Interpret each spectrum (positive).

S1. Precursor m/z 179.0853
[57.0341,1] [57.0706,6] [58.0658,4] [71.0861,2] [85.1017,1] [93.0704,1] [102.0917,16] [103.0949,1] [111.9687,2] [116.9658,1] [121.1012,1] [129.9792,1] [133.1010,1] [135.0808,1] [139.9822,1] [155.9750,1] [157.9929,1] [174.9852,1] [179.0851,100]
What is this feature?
Best ion formula, uncertain: C14H11+. May be an in-source fragment. Retention 3.4 min.

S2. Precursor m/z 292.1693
[58.0658,100] [C3H8N+] [59.0690,5] [219.1172,12] [C17H15+] [247.1114,53] [C18H15O+] [248.1149,11] [292.1694,12] [C20H22NO+ precursor]
Best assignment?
[M+H]+ of C20H21NO; best candidate, uncertain: Cotriptyline, CN(C)CC(=O)C=C1c2ccccc2CCc2ccccc21. Estimated probability 0.51. Retention 3.5 min.
Ranked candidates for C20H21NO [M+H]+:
- Cotriptyline, CN(C)CC(=O)C=C1c2ccccc2CCc2ccccc21 (0.51)
- 2-(2,5-diphenylfuran-3-yl)-N,N-dimethylethanamine, CN(C)CCc1cc(-c2ccccc2)oc1-c1ccccc1 (0.24)
- none of these (0.25)

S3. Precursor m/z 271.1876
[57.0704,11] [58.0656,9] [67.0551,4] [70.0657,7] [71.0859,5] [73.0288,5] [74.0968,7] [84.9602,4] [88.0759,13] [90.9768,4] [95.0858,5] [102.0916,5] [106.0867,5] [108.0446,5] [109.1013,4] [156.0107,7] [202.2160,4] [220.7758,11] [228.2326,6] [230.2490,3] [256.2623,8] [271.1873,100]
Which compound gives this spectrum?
Small ions: 106.0867 C4H12NO2+, 74.0968 C4H12N+, 71.0859 C5H11+, 70.0657 C4H8N+, 58.0656 C3H8N+, 57.0704 C4H9+. No formula scored well. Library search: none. Retention 3.6 min.

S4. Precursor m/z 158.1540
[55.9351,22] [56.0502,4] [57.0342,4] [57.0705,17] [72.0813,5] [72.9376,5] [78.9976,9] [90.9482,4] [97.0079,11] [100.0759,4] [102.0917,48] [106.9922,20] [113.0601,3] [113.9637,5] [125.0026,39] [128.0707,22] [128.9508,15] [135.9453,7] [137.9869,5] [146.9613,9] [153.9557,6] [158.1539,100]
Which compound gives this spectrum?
C9H20NO+; most likely C9H19NO as [M+H]+. No structure assigned. Retention 3.7 min.

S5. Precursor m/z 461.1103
[74.0968,19] [C4H12N+] [106.0123,6] [106.9277,6] [224.2516,15] [230.0538,6] [C9H9N3NaO3+] [244.0316,12] [258.0481,100] [259.0555,28] [C16H12NaS+] [273.0300,6] [281.0995,19] [C12H18NaO6+] [288.0941,14] [299.0621,9] [326.7335,7] [333.0610,7] [334.7530,7] [415.0662,31] [416.0689,8] [461.1099,15] [C18H22N4NaO7S+ precursor]
Best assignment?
C18H22N4NaO7S+; most likely C18H22N4O7S as [M+Na]+. No structure assigned. Another ion of the same compound would help confirm this. Estimated probability 0.88. Retention 3.7 min.

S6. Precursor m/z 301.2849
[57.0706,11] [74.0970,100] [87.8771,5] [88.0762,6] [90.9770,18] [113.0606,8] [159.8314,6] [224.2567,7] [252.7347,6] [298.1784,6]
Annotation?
Small ions: 88.0762 C4H10NO+, 74.0970 C4H12N+. Tentative formulas, best first: C17H37N2O2+ (score 0.32, explains 35%). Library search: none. Retention 3.7 min.

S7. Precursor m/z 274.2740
[54.8957,3] [57.0705,5] [C4H9+] [70.0656,6] [C4H8N+] [71.0857,3] [C5H11+] [73.0289,4] [C3H5O2+] [74.0968,4] [C4H12N+] [88.0762,14] [C4H10NO+] [91.0545,3] [102.0919,5] [C5H12NO+] [105.0701,4] [106.0863,10] [C4H12NO2+] [212.1059,4] [220.1768,11] [230.1174,5] [256.2626,8] [258.1481,15] [274.2737,100] [C16H36NO2+ precursor]
Annotation?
Composition C16H36NO2+; not identified further. Estimated probability 0.98. Retention 3.7 min.

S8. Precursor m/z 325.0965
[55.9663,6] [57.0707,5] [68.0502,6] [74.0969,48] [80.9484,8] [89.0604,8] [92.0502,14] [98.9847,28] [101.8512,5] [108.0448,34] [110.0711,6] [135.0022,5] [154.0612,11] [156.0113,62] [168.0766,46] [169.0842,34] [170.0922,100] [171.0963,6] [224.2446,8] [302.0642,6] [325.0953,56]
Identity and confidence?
Small ions: 154.0612 C6H8N3O2+, 110.0711 C5H8N3+, 108.0448 C6H6NO+, 89.0604 C4H9O2+, 74.0969 C4H12N+. No formula scored well. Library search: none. Retention 3.8 min.

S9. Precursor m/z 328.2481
[57.0706,9] [C4H9+] [74.0970,100] [C4H12N+] [75.1002,4] [98.9846,12] [284.0917,10]
Annotation?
C18H34NO4+; most likely C18H33NO4 as [M+H]+. No structure assigned. Estimated probability 0.71. Retention 3.9 min.

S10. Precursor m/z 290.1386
[74.0971,14] [C4H12N+] [80.9484,17] [91.0548,100] [C7H7+] [96.9977,7] [101.0600,18] [C5H9O2+] [216.0648,55] [217.0691,9] [244.0965,17] [C14H14NO3+] [262.1066,32] [290.1388,88] [C16H20NO4+ precursor]
Which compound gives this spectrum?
Best ion formula, uncertain: C16H20NO4+. Estimated probability 0.73. Retention 3.9 min.

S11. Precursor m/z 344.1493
[74.0971,5] [C4H12N+] [298.1073,100] [C17H16NO4+] [299.1107,20] [316.1176,12] [327.1961,5]
Annotation?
C19H22NO5+; most likely C19H21NO5 as [M+H]+. No structure assigned. Estimated probability 0.83. Retention 3.9 min.

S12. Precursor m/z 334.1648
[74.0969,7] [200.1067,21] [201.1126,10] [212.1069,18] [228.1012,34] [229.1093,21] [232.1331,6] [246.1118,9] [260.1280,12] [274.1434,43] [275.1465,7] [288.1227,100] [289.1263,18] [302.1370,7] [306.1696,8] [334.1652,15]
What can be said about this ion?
C18H24NO5+; most likely C18H23NO5 as [M+H]+. No structure assigned. Retention 4.0 min.

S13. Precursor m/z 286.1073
[268.0966,100] [C16H14NO3+] [269.0999,20] [286.1071,14] [C16H16NO4+ precursor]
Which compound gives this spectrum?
[M+H]+ of C16H15NO4; a weak lead is Coumarin 343, O=C(O)c1cc2cc3c4c(c2oc1=O)CCCN4CCC3 or something close to it. Estimated probability 0.53. Retention 4.0 min.
Ranked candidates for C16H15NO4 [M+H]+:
- Coumarin 343, O=C(O)c1cc2cc3c4c(c2oc1=O)CCCN4CCC3 (0.49)
- none of these (0.51)

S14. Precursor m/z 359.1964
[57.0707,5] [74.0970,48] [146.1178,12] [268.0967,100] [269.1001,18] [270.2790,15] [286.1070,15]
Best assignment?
Small ions: 146.1178 C7H16NO2+, 74.0970 C4H12N+. No formula scored well. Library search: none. Retention 4.0 min.

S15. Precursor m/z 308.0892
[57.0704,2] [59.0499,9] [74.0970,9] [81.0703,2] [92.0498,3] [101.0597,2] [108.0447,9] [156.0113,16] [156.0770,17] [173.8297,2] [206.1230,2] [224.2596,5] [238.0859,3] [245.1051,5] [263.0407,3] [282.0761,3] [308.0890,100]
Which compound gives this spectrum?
Composition C16H15NNaO4+; not identified further. Another ion of the same compound would help confirm this. Retention 4.0 min.

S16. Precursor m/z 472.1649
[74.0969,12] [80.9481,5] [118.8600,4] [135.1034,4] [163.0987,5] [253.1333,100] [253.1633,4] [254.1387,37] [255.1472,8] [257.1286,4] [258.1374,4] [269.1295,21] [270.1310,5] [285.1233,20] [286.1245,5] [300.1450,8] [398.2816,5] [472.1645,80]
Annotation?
Small ions: 163.0987 C8H11N4+, 74.0969 C4H12N+. No formula scored well. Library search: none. Retention 4.0 min.

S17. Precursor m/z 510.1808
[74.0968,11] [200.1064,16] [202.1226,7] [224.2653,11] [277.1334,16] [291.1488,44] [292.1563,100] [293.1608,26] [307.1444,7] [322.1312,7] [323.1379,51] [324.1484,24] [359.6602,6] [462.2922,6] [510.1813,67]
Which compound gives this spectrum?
Small ions: 74.0968 C4H12N+. No formula scored well. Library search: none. Retention 4.1 min.

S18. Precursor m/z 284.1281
[74.0969,2] [80.9482,2] [109.1012,3] [C8H13+] [117.0702,9] [C9H9+] [129.0700,2] [C10H9+] [143.0858,7] [C11H11+] [156.0111,2] [157.1010,3] [C12H13+] [221.8183,2] [242.1178,4] [C15H16NO2+] [266.1173,49] [C17H16NO2+] [267.1206,11] [268.0966,5] [C16H14NO3+] [284.1279,100] [C17H18NO3+ precursor]
Identity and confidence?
Best ion formula, uncertain: C17H18NO3+. The call may need more than this one scan. Estimated probability 0.66. Retention 4.2 min.

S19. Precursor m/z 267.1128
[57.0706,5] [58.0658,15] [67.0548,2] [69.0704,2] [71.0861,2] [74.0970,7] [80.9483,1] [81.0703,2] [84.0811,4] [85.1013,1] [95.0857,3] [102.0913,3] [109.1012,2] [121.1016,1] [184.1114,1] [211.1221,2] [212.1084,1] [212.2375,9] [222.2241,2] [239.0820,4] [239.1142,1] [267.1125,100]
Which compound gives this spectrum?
Best ion formula, uncertain: C16H15N2O2+. Retention 4.3 min.

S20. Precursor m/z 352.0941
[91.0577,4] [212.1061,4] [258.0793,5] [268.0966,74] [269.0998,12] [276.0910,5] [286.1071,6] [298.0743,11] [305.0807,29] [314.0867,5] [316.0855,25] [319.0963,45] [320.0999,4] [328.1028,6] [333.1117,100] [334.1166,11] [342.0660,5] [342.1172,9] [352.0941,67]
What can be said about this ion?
Best ion formula, uncertain: C18H19KNO4+. Retention 4.5 min.

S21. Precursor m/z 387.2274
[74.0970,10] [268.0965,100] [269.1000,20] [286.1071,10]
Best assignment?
Best ion formula, uncertain: C22H31N2O4+. A better scan would help confirm this. Much of the strong signal is not assigned to this ion. Retention 4.5 min.

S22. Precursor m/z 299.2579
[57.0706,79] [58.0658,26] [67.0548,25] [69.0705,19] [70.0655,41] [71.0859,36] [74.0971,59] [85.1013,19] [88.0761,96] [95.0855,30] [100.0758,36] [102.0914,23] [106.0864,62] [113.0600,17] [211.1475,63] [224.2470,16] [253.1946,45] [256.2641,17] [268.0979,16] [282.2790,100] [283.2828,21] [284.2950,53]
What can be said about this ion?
Small ions: 113.0600 C6H9O2+, 95.0855 C7H11+, 88.0761 C4H10NO+, 85.1013 C6H13+, 74.0971 C4H12N+, 71.0859 C5H11+, 70.0655 C4H8N+, 69.0705 C5H9+, 67.0548 C5H7+. No formula scored well. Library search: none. Retention 4.8 min.

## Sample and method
Acquired on: Q Exactive HF
Study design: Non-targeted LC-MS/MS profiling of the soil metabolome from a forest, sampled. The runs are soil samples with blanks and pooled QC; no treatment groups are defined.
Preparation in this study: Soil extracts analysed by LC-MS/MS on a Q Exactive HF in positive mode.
This injection: run type: pooled QC
Study: Tuebingen Forest Soil Meta-Metabolome
